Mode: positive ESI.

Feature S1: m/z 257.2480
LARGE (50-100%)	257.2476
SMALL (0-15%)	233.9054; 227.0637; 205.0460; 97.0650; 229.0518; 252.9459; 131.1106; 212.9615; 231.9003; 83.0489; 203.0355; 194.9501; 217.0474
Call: Best ion formula, uncertain: C16H33O2+. A better scan would help confirm this. Retention 605 s.

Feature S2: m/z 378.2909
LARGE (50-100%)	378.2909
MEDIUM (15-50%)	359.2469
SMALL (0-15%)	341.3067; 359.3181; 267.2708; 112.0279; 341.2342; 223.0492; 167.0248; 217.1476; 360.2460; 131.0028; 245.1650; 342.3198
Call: No confident formula. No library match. Retention 625 s.

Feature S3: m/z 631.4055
LARGE (50-100%)	241.2171 [C15H29O2+]; 331.2151
MEDIUM (15-50%)	245.1374 [C12H21O5+]; 427.3018 [C24H43O6+]; 313.2128; 551.4398; 431.2263 [C21H35O9+]; 613.3948 [C33H57O10+]
SMALL (0-15%)	614.3920; 314.2148; 295.1944; 373.1882 [C18H29O8+]; 242.2213; 145.1682
Call: Ion C33H59O11+, likely [M+H]+ of C33H58O11; structure open. This ion alone may not settle the call. Retention 603 s.

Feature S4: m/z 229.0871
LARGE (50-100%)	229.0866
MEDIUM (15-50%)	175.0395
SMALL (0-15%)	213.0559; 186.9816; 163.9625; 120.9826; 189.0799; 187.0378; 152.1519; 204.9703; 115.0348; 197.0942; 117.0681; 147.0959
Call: Best ion formula, uncertain: C14H13O3+. Retention 643 s.

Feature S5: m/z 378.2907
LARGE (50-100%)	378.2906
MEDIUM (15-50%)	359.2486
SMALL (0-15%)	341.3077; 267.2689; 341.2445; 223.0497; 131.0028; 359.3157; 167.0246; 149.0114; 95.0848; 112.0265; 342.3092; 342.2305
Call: No confident formula. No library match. Retention 624 s.

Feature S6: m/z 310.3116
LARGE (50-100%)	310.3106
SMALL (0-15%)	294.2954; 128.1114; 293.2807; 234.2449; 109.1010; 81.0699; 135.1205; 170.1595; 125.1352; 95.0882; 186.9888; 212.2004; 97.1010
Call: Best ion formula, uncertain: C20H40NO+. Retention 626 s.

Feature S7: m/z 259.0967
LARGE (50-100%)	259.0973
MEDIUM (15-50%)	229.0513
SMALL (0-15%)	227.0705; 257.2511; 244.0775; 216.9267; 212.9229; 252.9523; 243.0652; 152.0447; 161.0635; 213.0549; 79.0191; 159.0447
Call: The ion is C15H15O4+. Retention 603 s.

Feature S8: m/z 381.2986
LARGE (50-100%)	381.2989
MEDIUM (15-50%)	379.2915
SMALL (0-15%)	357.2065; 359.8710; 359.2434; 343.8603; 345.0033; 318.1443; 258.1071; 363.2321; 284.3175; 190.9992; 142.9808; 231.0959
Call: Best ion formula, uncertain: C23H41O4+. A better scan would help confirm this. Retention 615 s.

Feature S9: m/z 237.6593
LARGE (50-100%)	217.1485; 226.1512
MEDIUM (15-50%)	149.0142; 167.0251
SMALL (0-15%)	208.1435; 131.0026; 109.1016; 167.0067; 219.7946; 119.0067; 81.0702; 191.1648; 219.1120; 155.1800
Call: No confident formula. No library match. Retention 623 s.

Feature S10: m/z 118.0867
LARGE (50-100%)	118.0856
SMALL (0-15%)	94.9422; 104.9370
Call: Best ion formula, uncertain: C5H12NO2+. Retention 613 s.

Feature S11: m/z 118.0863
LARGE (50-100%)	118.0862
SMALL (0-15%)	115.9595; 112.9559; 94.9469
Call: The ion is C5H12NO2+. Retention 634 s.

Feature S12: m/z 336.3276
LARGE (50-100%)	336.3277 [C22H42NO+ precursor]; 319.3015 [C22H39O+]
MEDIUM (15-50%)	320.3040; 301.2870 [C22H37+]
SMALL (0-15%)	254.2448; 123.1181 [C9H15+]; 137.1319 [C10H17+]; 81.0701 [C6H9+]; 97.1000 [C7H13+]; 135.1153 [C10H15+]; 83.0852 [C6H11+]; 133.1018 [C10H13+]; 109.0993; 156.1376 [C9H18NO+]
Call: The ion is C22H42NO+. A better scan would help confirm this. Retention 640 s.

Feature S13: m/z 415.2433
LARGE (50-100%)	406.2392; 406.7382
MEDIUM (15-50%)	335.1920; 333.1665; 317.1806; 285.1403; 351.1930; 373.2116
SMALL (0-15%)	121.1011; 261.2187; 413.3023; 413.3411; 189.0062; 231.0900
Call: Small ions: 121.1011 C9H13+. No confident formula. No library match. Retention 629 s.

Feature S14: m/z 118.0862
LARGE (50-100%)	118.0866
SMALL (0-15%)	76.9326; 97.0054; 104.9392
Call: The ion is C5H12NO2+. A better scan would help confirm this. Retention 603 s.

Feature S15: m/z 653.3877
LARGE (50-100%)	653.3860 [C33H58NaO11+ precursor]
SMALL (0-15%)	413.1790; 409.2570; 241.2186; 449.2905; 227.0904; 245.1389 [C12H21O5+]; 267.1233 [C14H19O5+]; 414.1891; 453.2141; 395.2318; 591.4250; 650.4266; 246.1434
Call: Ion C33H58NaO11+, likely [M+Na]+ of C33H58O11; structure open. Retention 603 s.

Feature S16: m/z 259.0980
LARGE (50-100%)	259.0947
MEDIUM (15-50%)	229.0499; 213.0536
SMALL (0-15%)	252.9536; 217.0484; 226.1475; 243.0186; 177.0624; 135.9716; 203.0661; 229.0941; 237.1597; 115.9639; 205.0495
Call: The ion is C15H15O4+. A better scan would help confirm this. Retention 641 s.

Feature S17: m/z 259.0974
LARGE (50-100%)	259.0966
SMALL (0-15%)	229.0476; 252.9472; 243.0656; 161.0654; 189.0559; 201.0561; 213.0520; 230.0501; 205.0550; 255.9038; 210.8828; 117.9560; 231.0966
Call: Best ion formula, uncertain: C15H15O4+. Retention 640 s.

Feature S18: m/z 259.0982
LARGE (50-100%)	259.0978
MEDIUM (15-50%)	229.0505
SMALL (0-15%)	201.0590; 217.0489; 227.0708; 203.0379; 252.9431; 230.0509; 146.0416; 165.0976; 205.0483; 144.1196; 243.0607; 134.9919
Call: The ion is C15H15O4+. A better scan would help confirm this. Retention 642 s.

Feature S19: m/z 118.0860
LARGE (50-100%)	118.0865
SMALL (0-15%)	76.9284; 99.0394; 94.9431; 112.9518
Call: The ion is C5H12NO2+. Retention 604 s.

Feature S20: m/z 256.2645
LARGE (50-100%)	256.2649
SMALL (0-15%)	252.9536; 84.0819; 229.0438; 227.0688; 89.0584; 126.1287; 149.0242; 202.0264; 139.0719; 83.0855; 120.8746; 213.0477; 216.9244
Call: Best ion formula, uncertain: C16H34NO+. A better scan would help confirm this. Retention 627 s.

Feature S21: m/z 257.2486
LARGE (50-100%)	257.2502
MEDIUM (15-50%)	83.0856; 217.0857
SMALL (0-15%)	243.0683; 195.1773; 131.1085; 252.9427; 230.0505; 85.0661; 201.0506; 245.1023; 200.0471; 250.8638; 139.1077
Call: Small ions: 85.0661 C5H9O+, 83.0856 C6H11+. No confident formula. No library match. Retention 606 s.

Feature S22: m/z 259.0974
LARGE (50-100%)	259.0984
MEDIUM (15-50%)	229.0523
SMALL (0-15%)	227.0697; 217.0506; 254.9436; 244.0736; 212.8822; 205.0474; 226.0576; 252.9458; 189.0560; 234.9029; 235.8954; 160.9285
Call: Ion C15H15O4+, likely [M+H]+ of C15H14O4; structure open. Retention 644 s.

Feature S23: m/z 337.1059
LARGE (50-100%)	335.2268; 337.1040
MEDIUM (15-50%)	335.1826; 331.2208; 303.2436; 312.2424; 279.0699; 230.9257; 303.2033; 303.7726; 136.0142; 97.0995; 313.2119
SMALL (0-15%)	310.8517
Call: Best ion formula, uncertain: C18H18NaO5+. A better scan would help confirm this. Some main peaks are unassigned, so the spectrum may be mixed. Retention 606 s.

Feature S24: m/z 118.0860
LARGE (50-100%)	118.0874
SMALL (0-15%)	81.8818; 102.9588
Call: The ion is C5H12NO2+. A better scan would help confirm this. Retention 640 s.

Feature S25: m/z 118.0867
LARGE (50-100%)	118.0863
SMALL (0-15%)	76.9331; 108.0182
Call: The ion is C5H12NO2+. Retention 639 s.

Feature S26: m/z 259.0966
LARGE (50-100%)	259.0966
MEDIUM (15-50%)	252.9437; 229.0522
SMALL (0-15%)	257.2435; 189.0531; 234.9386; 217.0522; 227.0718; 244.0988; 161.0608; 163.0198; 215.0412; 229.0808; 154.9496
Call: Best ion formula, uncertain: C15H15O4+. Retention 607 s.

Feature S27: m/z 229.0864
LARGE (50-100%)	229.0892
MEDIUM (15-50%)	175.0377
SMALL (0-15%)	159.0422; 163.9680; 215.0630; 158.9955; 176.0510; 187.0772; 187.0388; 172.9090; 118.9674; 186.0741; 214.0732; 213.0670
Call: Precursor loses C3H6 to 187.0388. No confident formula. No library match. Retention 645 s.

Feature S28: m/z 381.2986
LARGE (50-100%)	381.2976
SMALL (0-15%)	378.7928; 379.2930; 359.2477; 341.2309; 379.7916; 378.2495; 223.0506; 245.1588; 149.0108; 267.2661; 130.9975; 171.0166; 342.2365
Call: The ion is C21H42NaO4+. This ion alone may not settle the call. Retention 623 s.

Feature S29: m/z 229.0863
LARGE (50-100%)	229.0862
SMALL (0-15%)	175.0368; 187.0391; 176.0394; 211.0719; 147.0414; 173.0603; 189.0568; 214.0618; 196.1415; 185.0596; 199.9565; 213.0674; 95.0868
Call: Ion C14H13O3+, likely [M+H]+ of C14H12O3; structure open. Retention 608 s.

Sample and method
Species: Citrus sinensis
MS platform: maXis 4G
Preparation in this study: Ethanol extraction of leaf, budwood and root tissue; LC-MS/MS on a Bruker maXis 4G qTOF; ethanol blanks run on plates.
Strain: Hamlin scion
Setting: orchard grove
Disease rating: 1
Material: Leaf
Extract: ethanol
Genotype: rootstock Swingle
Dataset: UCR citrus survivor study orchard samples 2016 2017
